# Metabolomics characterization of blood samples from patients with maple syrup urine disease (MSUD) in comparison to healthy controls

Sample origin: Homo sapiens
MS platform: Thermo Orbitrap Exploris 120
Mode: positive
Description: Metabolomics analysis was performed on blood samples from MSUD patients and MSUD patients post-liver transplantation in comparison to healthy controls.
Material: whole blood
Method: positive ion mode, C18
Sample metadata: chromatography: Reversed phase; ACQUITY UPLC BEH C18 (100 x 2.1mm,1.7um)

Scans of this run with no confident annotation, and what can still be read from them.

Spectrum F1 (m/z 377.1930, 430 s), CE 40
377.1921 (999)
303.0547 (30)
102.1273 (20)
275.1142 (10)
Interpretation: The ion is C16H34KO7+. Another ion of the same compound would help confirm this.

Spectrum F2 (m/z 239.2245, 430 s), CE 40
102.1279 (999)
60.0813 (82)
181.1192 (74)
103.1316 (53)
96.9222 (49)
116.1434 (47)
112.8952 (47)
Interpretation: Small ions: 102.1279 C6H16N+, 60.0813 C3H10N+.

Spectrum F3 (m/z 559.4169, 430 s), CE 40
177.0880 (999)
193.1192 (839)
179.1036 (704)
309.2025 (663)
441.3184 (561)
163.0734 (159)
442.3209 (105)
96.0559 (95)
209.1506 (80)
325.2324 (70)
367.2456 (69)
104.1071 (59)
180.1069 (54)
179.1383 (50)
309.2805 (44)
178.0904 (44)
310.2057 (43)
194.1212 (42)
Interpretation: Small ions: 104.1071 C5H14NO+, 96.0559 C4H6N3+.

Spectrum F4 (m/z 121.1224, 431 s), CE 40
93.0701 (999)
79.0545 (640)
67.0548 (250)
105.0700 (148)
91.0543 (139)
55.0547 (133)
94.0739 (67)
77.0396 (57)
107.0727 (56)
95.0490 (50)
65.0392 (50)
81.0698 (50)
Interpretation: Unknown.

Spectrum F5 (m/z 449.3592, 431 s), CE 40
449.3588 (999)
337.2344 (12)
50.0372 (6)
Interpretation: C26H50NaO4+; most likely C26H50O4 as [M+Na]+. No structure assigned. Likely class: Fatty Acyls. Estimated probability 0.78.
Candidates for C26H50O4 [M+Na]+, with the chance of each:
  0.16 bis (2ethylhexyl) sebacate, CCCCC(CC)COC(=O)CCCCCCCCC(=O)OCC(CC)CCCC
  0.12 Dioctyl sebacate, CCCCCCCCOC(=O)CCCCCCCCC(=O)OCCCCCCCC
  0.07 bis(6-methylheptyl) decanedioate, CC(C)CCCCCOC(=O)CCCCCCCCC(=O)OCCCCCC(C)C
  0.65 other

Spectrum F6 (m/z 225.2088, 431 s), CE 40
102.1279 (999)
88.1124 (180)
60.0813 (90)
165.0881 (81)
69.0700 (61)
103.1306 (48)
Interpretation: Small ions: 102.1279 C6H16N+, 88.1124 C5H14N+, 60.0813 C3H10N+.

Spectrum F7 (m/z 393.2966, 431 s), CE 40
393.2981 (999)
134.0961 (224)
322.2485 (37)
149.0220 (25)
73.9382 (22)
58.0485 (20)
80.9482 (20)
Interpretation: Small ions: 134.0961 C9H12N+.

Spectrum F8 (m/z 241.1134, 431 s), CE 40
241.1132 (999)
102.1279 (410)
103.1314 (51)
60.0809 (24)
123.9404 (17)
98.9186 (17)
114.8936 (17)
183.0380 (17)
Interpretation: Small ions: 60.0809 C3H10N+. The spectrum may be mixed.
